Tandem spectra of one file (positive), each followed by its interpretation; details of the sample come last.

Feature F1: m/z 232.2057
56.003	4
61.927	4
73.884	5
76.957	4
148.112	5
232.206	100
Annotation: Composition C16H26N+; not identified further. A better scan would help confirm this. tR 10.3 min.

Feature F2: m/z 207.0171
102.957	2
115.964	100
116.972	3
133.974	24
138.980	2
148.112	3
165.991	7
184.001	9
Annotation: Reads as inorganic or metal-containing ion. tR 10.4 min.

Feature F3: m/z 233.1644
51.995	5	C3O+•
93.089	7
148.112	10	C10H14N+ (loss of C4H7NO)
174.128	9	C12H16N+ (loss of C2H5NO)
233.165	100	precursor
Annotation: Likely formula C14H20N2O ([M+H]+, ion C14H21N2O+). tR 10.4 min.

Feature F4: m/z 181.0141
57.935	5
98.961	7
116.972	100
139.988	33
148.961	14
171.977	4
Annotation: Reads as inorganic or metal-containing ion. tR 10.4 min.

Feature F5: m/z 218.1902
74.993	3
120.113	3
148.112	3	C10H14N+ (loss of C5H10)
160.112	3	C11H14N+ (loss of C4H10)
218.190	100	precursor
Annotation: Likely formula C15H23N ([M+H]+, ion C15H24N+). tR 10.4 min.
Ranked candidates for C15H23N [M+H]+: 3,5,5,8,8-pentamethyl-6,7-dihydronaphthalen-2-amine, Cc1cc2c(cc1N)C(C)(C)CCC2(C)C 0.40 | CC(C)C1Cc2cnc(C(C)(C)C)cc2C1 0.05 | Myrmicarin 217, CCCc1c(CC)c2n3c1CCC3CCC2 0.03 | something else 0.52

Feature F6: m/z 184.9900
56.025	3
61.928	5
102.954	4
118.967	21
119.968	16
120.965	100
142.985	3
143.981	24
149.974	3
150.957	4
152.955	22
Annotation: Reads as inorganic or metal-containing ion. tR 10.5 min.

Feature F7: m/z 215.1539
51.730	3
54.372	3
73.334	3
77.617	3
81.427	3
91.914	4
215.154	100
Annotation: Best ion formula, uncertain: C14H19N2+. A better scan would help confirm this. tR 10.6 min.

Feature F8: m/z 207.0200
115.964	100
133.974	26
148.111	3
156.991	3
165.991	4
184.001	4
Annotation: Reads as inorganic or metal-containing ion. A better scan would help confirm this. tR 10.6 min.

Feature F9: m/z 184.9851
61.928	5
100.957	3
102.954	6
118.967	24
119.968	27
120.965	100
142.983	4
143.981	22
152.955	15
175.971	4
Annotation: Reads as inorganic or metal-containing ion. tR 10.7 min.

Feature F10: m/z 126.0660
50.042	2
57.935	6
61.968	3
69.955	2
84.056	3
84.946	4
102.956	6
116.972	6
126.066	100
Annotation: Best ion formula, uncertain: C5H8N3O+. tR 10.7 min.

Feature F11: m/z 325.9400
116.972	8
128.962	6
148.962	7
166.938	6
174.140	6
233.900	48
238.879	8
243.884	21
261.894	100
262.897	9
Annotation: Reads as inorganic or metal-containing ion. tR 10.8 min.

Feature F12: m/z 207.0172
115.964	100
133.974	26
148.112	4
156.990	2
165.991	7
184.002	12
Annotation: Reads as inorganic or metal-containing ion. tR 10.8 min.

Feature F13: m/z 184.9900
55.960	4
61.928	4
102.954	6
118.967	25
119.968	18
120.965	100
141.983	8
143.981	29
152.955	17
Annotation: Reads as inorganic or metal-containing ion. tR 10.9 min.

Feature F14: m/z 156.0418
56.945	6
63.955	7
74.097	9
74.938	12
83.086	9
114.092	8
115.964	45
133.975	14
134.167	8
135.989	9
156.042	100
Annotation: Reads as inorganic or metal-containing ion. A better scan would help confirm this. tR 10.9 min.

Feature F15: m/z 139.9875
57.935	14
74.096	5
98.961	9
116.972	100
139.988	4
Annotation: Reads as inorganic or metal-containing ion. A better scan would help confirm this. tR 11.0 min.

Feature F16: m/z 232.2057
61.026	5
104.008	6
106.867	5
114.075	5
148.112	8	C10H14N+ (loss of C6H12)
174.128	19	C12H16N+ (loss of C4H10)
232.206	100	precursor
Annotation: Best ion formula, uncertain: C16H26N+. A better scan would help confirm this. tR 11.1 min.

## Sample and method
Sample origin: Rattus
Instrument: Q Exactive
Preparation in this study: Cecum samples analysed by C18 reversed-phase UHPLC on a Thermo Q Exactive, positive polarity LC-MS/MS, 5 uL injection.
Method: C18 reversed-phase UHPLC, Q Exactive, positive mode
Material: cecum
Study: SEED - Rat Cecum
Tags: SEED, CMI, rat, cecum
